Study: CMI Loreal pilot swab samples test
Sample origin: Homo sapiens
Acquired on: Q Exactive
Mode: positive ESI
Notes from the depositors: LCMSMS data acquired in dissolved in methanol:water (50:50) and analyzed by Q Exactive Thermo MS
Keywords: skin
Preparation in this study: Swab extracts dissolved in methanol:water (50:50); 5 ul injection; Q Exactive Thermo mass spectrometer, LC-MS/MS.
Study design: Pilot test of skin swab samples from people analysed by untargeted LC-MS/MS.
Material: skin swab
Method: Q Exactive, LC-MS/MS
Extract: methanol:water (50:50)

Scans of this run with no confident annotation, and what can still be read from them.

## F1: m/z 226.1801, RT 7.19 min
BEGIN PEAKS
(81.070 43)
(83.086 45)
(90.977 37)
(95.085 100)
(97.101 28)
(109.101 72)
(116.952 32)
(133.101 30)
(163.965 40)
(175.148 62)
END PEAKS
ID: Best ion formula, uncertain: C13H24NO2+. (p = 0.85).
Annotated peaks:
  133.101: C10H13+ loss of C3H11NO2
  109.101: C8H13+
  97.101: C7H13+
  95.085: C7H11+
  83.086: C6H11+
  81.070: C6H9+

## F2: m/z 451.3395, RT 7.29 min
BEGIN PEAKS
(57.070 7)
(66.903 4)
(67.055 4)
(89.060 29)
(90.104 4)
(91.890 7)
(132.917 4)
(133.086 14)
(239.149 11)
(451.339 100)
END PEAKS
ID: By mass alone: 133.086 C6H13O3+, 89.060 C4H9O2+, 67.055 C5H7+. Formula: undetermined. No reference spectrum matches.

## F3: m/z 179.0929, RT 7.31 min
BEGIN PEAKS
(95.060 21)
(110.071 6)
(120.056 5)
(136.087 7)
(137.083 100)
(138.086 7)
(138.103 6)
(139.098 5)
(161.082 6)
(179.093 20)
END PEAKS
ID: Ion C8H11N4O+, likely [M+H]+ of C8H10N4O; structure open. (p = 0.84).
Annotated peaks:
  179.093: precursor
  161.082: C8H9N4+ loss of H2O
  137.083: C6H9N4+ loss of C2H2O
  136.087: C7H10N3+ loss of HNCO
  120.056: C6H6N3+ loss of C2H5NO
  110.071: C5H8N3+ loss of C3H3NO
  95.060: C5H7N2+ loss of C3H4N2O

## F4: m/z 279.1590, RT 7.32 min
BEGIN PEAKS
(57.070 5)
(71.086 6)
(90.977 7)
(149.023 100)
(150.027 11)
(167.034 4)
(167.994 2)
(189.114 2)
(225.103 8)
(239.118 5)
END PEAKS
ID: Ion C16H23O4+, likely [M+H]+ of C16H22O4; structure open. Likely class: Benzene and substituted derivatives. (p = 0.86).
Annotated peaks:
  167.034: C8H7O4+
  149.023: C8H5O3+
  71.086: C5H11+
  57.070: C4H9+
Ranked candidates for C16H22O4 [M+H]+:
  29% Diisobutyl phthalate, CC(C)COC(=O)c1ccccc1C(=O)OCC(C)C
  10% Octyl hydrogen phthalate, CCCCCCCCOC(=O)c1ccccc1C(=O)O
  9% MEHP, CCCCC(CC)COC(=O)c1ccccc1C(=O)O
  8% Dibutyl phthalate, CCCCOC(=O)c1ccccc1C(=O)OCCCC
  44% other

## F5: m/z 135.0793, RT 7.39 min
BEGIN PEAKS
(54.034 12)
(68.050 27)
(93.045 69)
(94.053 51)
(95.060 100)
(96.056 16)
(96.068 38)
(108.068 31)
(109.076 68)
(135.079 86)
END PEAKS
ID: Losses from the precursor: HCN to 108.068. By mass alone: 96.056 C4H6N3+, 95.060 C5H7N2+, 93.045 C5H5N2+, 68.050 C4H6N+. Formula: undetermined. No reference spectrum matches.

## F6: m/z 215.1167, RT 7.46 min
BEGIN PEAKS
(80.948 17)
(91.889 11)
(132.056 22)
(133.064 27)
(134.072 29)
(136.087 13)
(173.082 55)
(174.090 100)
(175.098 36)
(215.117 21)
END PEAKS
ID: By mass alone: 173.082 C9H9N4+. Formula: undetermined. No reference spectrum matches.

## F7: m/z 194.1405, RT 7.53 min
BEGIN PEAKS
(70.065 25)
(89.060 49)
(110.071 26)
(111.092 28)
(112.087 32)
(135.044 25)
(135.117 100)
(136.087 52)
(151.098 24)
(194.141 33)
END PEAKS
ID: Ion formula C9H16N5+; adduct and structure open. Another ion of the same compound would help confirm this. (p = 0.91).
Annotated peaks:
  194.141: precursor
  151.098: C7H11N4+ loss of C2H5N
  136.087: C7H10N3+ loss of C2H6N2
  112.087: C5H10N3+ loss of C4H6N2
  111.092: C6H11N2+ loss of C3H5N3
  110.071: C5H8N3+ loss of C4H8N2
  70.065: C4H8N+

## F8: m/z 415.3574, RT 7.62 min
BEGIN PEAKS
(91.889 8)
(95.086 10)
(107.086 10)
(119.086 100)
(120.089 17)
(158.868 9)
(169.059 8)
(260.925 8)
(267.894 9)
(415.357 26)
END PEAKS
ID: Ion C28H47O2+, likely [M+H]+ of C28H46O2; structure open. A better scan would help confirm this. (p = 0.73).
Annotated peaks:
  415.357: precursor
  119.086: C9H11+
  107.086: C8H11+
  95.086: C7H11+
Ranked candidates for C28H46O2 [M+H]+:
  28% CC(C)C(C)CCC(C)C1CCC2C3C(C=O)=C4CC(O)CCC4(C)C3CCC12C
  9% 7-Ketocampesterol, CC(C)C(C)CCC(C)C1CCC2C3C(=O)C=C4CC(O)CCC4(C)C3CCC12C
  9% CC(C)C(C)CCC(C)C1CCC2C3CCC4CC(=O)CCC4(C)C3C(=O)CC12C
  7% 4alpha-formyl-5alpha-cholest-8-en-3beta-ol, CC(C)CCCC(C)C1CCC2C3=C(CCC21C)C1(C)CCC(O)C(C=O)C1CC3
  6% CCC(CCCC1CCC2C3C(=O)C=C4CC(O)CCC4(C)C3CCC12C)C(C)C
  41% other
